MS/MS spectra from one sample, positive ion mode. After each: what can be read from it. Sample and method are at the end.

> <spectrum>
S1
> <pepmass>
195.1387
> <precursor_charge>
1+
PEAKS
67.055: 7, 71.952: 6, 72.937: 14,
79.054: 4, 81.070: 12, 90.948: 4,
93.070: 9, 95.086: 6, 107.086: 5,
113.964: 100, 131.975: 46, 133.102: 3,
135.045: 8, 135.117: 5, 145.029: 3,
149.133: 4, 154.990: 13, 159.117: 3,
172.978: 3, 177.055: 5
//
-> C12H19O2+; most likely C12H18O2 as [M+H]+. No structure assigned. Some main peaks are unassigned, so the spectrum may be mixed. RT 4.3 min.

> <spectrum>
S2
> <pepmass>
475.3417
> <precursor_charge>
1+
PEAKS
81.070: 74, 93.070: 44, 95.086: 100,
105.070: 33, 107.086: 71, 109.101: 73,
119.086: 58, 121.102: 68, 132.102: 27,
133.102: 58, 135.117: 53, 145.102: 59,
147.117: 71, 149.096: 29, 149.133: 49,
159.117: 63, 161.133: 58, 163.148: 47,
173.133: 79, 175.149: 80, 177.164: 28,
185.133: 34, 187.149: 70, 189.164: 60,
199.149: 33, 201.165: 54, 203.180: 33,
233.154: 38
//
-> Small ions: 173.133 C13H17+, 163.148 C12H19+, 161.133 C12H17+, 159.117 C12H15+, 149.133 C11H17+, 149.096 C10H13O+, 147.117 C11H15+, 145.102 C11H13+, 135.117 C10H15+, 133.102 C10H13+, 132.102 C6H14NO2+, 121.102 C9H13+, 119.086 C9H11+, 109.101 C8H13+, 107.086 C8H11+, 105.070 C8H9+, 95.086 C7H11+, 93.070 C7H9+, 81.070 C6H9+. No formula scored well. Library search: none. RT 4.3 min.

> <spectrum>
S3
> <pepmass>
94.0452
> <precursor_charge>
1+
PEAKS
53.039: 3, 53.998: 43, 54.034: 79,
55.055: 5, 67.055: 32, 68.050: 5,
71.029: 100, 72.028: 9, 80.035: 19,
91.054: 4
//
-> No formula scored well. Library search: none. RT 4.5 min.

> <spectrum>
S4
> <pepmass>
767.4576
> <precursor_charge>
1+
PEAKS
81.070: 18 C6H9+, 95.086: 54 C7H11+, 97.029: 19 C5H5O2+,
107.086: 21 C8H11+, 109.101: 48 C8H13+, 119.086: 20 C9H11+,
121.101: 27 C9H13+, 123.117: 19 C9H15+, 133.102: 22 C10H13+,
135.117: 29 C10H15+, 141.019: 100 C6H5O4+, 147.117: 22 C11H15+,
149.133: 29 C11H17+, 161.133: 29 C12H17+, 163.148: 34 C12H19+,
175.149: 28 C13H19+, 177.164: 28 C13H21+, 189.164: 28 C14H21+,
201.164: 23 C15H21+, 203.180: 50 C15H23+, 215.180: 24 C16H23+,
217.195: 28 C16H25+, 219.175: 18 C15H23O+, 229.195: 24 C17H25+,
247.206: 18 C17H27O+, 423.362: 63 C30H47O+, 424.366: 24,
441.373: 39 C30H49O2+
//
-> Likely Soyasaponin IV, CC1(C)CC(O)C2(C)CCC3(C)C(=CCC4C5(C)CCC(OC6OC(C(=O)O)C(O)C(O)C6OC6OCC(O)C(O)C6O)C(C)(CO)C5CCC43C)C2C1 or a close isomer (C41H66O13, [M+H]+). (p = 0.89). RT 4.4 min.
Ranked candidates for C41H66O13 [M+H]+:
Soyasaponin IV, CC1(C)CC(O)C2(C)CCC3(C)C(=CCC4C5(C)CCC(OC6OC(C(=O)O)C(O)C(O)C6OC6OCC(O)C(O)C6O)C(C)(CO)C5CCC43C)C2C1 18%
something else 82%

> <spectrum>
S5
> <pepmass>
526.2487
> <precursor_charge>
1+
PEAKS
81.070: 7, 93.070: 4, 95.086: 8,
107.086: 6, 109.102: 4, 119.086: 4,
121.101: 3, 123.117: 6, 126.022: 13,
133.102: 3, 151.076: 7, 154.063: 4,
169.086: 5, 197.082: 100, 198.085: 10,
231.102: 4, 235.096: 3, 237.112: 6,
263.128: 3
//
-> Small ions: 123.117 C9H15+, 107.086 C8H11+, 95.086 C7H11+, 81.070 C6H9+. No formula scored well. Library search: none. RT 4.5 min.

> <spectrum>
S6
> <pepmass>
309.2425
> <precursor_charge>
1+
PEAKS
67.055: 67 C5H7+, 69.070: 34 C5H9+, 71.086: 100 C5H11+,
79.054: 41 C6H7+, 81.070: 77 C6H9+, 83.086: 31 C6H11+,
91.054: 28 C7H7+, 93.070: 65 C7H9+, 95.049: 32 C6H7O+,
95.086: 59 C7H11+, 97.101: 52 C7H13+, 99.081: 89 C6H11O+,
105.070: 29 C8H9+, 107.086: 67 C8H11+, 109.101: 45 C8H13+,
113.060: 47 C6H9O2+ (loss of C13H24O), 119.086: 29 C9H11+ (loss of C10H22O3), 121.101: 41 C9H13+ (loss of C10H20O3),
125.096: 56 C8H13O+ (loss of C11H20O2), 133.102: 36 C10H13+ (loss of C9H20O3), 135.081: 30 C9H11O+ (loss of C10H22O2),
135.117: 38 C10H15+ (loss of C9H18O3), 145.102: 27 C11H13+ (loss of C8H20O3), 147.117: 31 C11H15+ (loss of C8H18O3),
151.112: 53 C10H15O+ (loss of C9H18O2), 161.133: 33 C12H17+ (loss of C7H16O3), 275.201: 27 C18H27O2+ (loss of CH6O),
277.216: 100 C18H29O2+ (loss of CH4O)
//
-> Tentatively the lipid FA 18:3;O methyl ester (C19H32O3, [M+H]+). (p = 0.62). RT 4.4 min.

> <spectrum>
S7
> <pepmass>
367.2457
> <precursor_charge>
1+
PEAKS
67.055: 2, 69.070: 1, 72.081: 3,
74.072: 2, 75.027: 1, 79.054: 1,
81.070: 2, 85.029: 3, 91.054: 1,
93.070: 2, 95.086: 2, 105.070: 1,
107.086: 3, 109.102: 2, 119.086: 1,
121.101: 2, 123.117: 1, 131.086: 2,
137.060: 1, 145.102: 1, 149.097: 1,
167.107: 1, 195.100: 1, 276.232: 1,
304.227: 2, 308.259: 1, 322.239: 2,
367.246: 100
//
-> Small ions: 149.097 C10H13O+, 145.102 C11H13+, 137.060 C8H9O2+, 131.086 C10H11+, 123.117 C9H15+, 121.101 C9H13+, 119.086 C9H11+, 109.102 C8H13+, 107.086 C8H11+, 105.070 C8H9+, 95.086 C7H11+, 93.070 C7H9+, 91.054 C7H7+, 85.029 C4H5O2+, 81.070 C6H9+, 79.054 C6H7+, 74.072 C2H8N3+, 72.081 C4H10N+, 69.070 C5H9+, 67.055 C5H7+. Ranked ion formulas (unconfirmed): C17H31N6O3+ 0.21. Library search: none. RT 4.4 min.

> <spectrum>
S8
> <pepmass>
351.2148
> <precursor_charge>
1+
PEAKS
67.055: 2 C5H7+, 69.070: 3 C5H9+, 79.054: 2 C6H7+,
81.070: 6 C6H9+, 83.086: 2 C6H11+, 85.065: 2 C5H9O+,
93.070: 3 C7H9+, 95.086: 5 C7H11+, 99.080: 2 C6H11O+,
105.070: 2 C8H9+, 107.086: 4 C8H11+, 109.101: 3 C8H13+,
119.086: 2 C9H11+, 121.102: 4 C9H13+, 123.117: 2 C9H15+,
131.086: 2 C10H11+, 133.102: 2 C10H13+, 145.102: 3 C11H13+,
147.118: 2 C11H15+, 149.133: 2 C11H17+, 159.117: 2 C12H15+ (loss of C6H17NaO5),
179.034: 2, 195.100: 3 C9H16NaO3+ (loss of C9H16O2), 233.081: 15,
289.216: 3, 296.259: 2, 335.221: 2,
351.215: 100 C18H32NaO5+ (precursor)
//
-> Best ion formula, uncertain: C18H32NaO5+. (p = 0.54). RT 4.5 min.

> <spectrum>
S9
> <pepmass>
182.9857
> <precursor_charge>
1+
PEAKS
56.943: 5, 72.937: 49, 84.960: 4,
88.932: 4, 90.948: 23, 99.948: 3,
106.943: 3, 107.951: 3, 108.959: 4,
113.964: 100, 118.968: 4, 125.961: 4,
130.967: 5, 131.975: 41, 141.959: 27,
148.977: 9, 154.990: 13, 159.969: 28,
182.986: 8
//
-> Likely inorganic or metal-containing ion. (p = 0.80). RT 4.5 min.

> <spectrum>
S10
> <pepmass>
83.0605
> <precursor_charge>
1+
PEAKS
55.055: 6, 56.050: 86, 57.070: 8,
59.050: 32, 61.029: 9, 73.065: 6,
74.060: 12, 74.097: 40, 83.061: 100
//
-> [M+H]+ of C4H6N2; best candidate, uncertain: Fomepizole, Cc1cn[nH]c1. RT 4.5 min.

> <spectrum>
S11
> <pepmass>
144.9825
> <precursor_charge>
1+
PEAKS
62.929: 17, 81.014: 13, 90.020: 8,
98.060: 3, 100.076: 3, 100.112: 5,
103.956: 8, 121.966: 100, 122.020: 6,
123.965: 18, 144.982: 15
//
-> Likely inorganic or metal-containing ion. (p = 0.80). RT 4.4 min.

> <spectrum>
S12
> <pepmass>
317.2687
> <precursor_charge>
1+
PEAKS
55.055: 29 C4H7+, 57.070: 26 C4H9+, 67.055: 27 C5H7+,
69.070: 91 C5H9+, 81.070: 73 C6H9+, 83.086: 90 C6H11+,
93.070: 26 C7H9+, 95.086: 68 C7H11+, 97.101: 100 C7H13+,
107.086: 33 C8H11+, 109.101: 54 C8H13+, 111.117: 36 C8H15+,
119.086: 23 C9H11+ (loss of C9H26O4), 121.101: 39 C9H13+ (loss of C9H24O4), 123.117: 31 C9H15+ (loss of C9H22O4),
133.102: 33 C10H13+ (loss of C8H24O4), 135.117: 41 C10H15+ (loss of C8H22O4), 147.117: 33 C11H15+ (loss of C7H22O4),
149.133: 30 C11H17+ (loss of C7H20O4), 151.112: 22 C10H15O+ (loss of C8H22O3), 161.133: 28 C12H17+ (loss of C6H20O4),
163.148: 19 C12H19+ (loss of C6H18O4), 175.148: 21, 245.226: 35 C18H29+ (loss of H8O4),
255.211: 22, 263.237: 40 C18H31O+ (loss of 3 H2O), 273.221: 26,
281.248: 29 C18H33O2+ (loss of 2 H2O)
//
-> Likely 9,10-Dihydroxystearic acid, CCCCCCCCC(O)C(O)CCCCCCCC(=O)O or a close isomer (C18H36O4, [M+H]+). Likely class: Fatty Acyls. (p = 0.83). RT 4.4 min.

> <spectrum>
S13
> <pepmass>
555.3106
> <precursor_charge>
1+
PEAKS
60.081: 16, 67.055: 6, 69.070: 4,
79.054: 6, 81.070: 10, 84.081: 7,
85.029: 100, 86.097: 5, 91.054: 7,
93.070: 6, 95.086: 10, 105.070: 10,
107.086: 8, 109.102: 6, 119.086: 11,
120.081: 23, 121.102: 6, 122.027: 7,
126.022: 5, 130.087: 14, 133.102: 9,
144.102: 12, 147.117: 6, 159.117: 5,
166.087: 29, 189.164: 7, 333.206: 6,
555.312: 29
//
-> Ranked ion formulas (unconfirmed): C28H47N2O7S+ 0.68. If C28H47N2O7S+: peaks explained: 333.206 C20H29O4+, 189.164 C14H21+, 166.087 C9H12NO2+, 159.117 C12H15+, 147.117 C11H15+, 144.102 C7H14NO2+, 133.102 C10H13+, 130.087 C6H12NO2+, 126.022 C2H8NO3S+, 122.027 C3H8NO2S+, 121.102 C9H13+, 120.081 C8H10N+, 119.086 C9H11+, 109.102 C8H13+, 107.086 C8H11+, 105.070 C8H9+, 95.086 C7H11+, 93.070 C7H9+, 91.054 C7H7+, 86.097 C5H12N+, 85.029 C4H5O2+, 84.081 C5H10N+, 81.070 C6H9+, 79.054 C6H7+, 69.070 C5H9+, 67.055 C5H7+, 60.081 C3H10N+. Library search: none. RT 4.3 min.

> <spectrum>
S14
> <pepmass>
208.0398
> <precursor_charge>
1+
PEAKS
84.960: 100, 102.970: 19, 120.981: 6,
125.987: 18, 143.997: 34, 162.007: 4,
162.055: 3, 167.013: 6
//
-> Reads as calcium adduct ion (CaC7H10N3O2+). (p = 0.80). RT 4.4 min.

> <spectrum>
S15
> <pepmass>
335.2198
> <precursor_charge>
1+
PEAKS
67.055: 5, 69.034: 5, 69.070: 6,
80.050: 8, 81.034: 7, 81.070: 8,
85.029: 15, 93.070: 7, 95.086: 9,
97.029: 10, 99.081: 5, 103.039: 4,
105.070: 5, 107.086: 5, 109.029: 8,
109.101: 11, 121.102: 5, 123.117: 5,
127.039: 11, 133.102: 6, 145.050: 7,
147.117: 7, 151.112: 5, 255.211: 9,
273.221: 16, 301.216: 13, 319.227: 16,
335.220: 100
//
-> Small ions: 151.112 C10H15O+, 145.050 C6H9O4+, 133.102 C10H13+, 127.039 C6H7O3+, 123.117 C9H15+, 121.102 C9H13+, 109.101 C8H13+, 109.029 C6H5O2+, 107.086 C8H11+, 105.070 C8H9+, 103.039 C4H7O3+, 99.081 C6H11O+, 97.029 C5H5O2+, 95.086 C7H11+, 93.070 C7H9+, 85.029 C4H5O2+, 81.070 C6H9+, 81.034 C5H5O+, 80.050 C5H6N+, 69.070 C5H9+, 69.034 C4H5O+, 67.055 C5H7+. No formula scored well. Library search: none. RT 4.4 min.

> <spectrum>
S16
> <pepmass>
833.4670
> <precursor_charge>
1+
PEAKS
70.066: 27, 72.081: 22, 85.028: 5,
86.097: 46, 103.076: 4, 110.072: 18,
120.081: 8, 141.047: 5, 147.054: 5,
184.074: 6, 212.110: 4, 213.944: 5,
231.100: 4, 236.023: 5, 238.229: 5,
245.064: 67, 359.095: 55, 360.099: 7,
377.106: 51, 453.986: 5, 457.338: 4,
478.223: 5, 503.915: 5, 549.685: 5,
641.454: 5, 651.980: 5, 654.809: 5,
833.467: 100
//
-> Small ions: 120.081 C8H10N+, 110.072 C5H8N3+, 103.076 C5H11O2+, 86.097 C5H12N+, 85.028 C4H5O2+, 72.081 C4H10N+, 70.066 C4H8N+. No formula scored well. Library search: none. RT 4.3 min.

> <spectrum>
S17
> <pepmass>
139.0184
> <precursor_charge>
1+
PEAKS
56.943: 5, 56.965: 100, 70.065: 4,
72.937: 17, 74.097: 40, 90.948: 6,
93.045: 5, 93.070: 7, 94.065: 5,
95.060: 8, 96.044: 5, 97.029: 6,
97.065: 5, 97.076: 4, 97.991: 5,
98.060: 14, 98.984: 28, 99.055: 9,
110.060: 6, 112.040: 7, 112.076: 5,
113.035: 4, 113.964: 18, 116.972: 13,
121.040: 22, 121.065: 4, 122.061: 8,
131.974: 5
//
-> No formula scored well. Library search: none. RT 4.4 min.

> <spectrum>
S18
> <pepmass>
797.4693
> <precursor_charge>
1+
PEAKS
85.029: 32 C4H5O2+, 91.039: 21 C3H7O3+, 95.086: 41 C7H11+,
97.029: 17 C5H5O2+, 107.086: 18 C8H11+, 109.101: 35 C8H13+,
121.101: 20 C9H13+, 133.102: 18 C10H13+, 135.117: 22 C10H15+,
141.019: 100 C6H5O4+, 145.050: 19 C6H9O4+, 147.117: 16 C11H15+,
149.133: 20 C11H17+, 159.029: 17 C6H7O5+, 161.133: 20 C12H17+,
163.060: 22 C6H11O5+, 163.148: 21 C12H19+, 175.149: 20 C13H19+,
177.164: 20 C13H21+, 189.164: 22 C14H21+, 201.164: 17 C15H21+,
203.180: 38 C15H23+, 215.180: 16 C16H23+, 217.195: 21 C16H25+,
229.195: 16 C17H25+, 423.362: 44 C30H47O+, 424.366: 16,
441.373: 27 C30H49O2+
//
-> [M+H]+ of C42H68O14; a weak lead is Soyasaponin III, CC1(C)CC(O)C2(C)CCC3(C)C(=CCC4C5(C)CCC(OC6OC(C(=O)O)C(O)C(O)C6OC6OC(CO)C(O)C(O)C6O)C(C)(CO)C5CCC43C)C2C1 or something close to it. (p = 0.52). RT 4.4 min.
Ranked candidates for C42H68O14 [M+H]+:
Soyasaponin III, CC1(C)CC(O)C2(C)CCC3(C)C(=CCC4C5(C)CCC(OC6OC(C(=O)O)C(O)C(O)C6OC6OC(CO)C(O)C(O)C6O)C(C)(CO)C5CCC43C)C2C1 29%
something else 71%

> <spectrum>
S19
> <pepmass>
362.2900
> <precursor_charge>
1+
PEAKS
67.055: 34 C5H7+, 71.049: 13 C4H7O+, 71.086: 15 C5H11+,
81.070: 28 C6H9+, 83.086: 14 C6H11+, 93.070: 18 C7H9+,
95.086: 16 C7H11+, 97.101: 24 C7H13+, 99.081: 20 C6H11O+,
107.086: 18 C8H11+, 109.101: 53 C8H13+, 119.086: 10 C9H11+,
121.101: 11 C9H13+, 125.096: 39 C8H13O+, 133.102: 9 C10H13+,
135.081: 10 C9H11O+, 135.117: 15 C10H15+, 149.133: 21 C11H17+,
155.107: 40 C9H15O2+, 159.117: 11 C12H15+, 173.118: 100 C9H17O3+ (loss of C10H23NO2),
174.121: 11, 187.133: 53 C10H19O3+ (loss of C9H21NO2), 195.139: 25 C12H19O2+ (loss of C7H21NO3),
203.128: 29 C10H19O4+ (loss of C9H21NO), 227.164: 10, 277.216: 39 C18H29O2+ (loss of CH11NO3),
309.243: 10 C19H33O3+ (loss of 2 H2O + NH3)
//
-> C19H40NO5+; most likely C19H36O5 as [M+NH4]+. No structure assigned. Likely class: Fatty Acyls. (p = 0.98). RT 4.4 min.

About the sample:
Organism: Mus musculus
MS platform: Q-Exactive
Sample metadata: material: feces
Data set: assorted dataset
Accession: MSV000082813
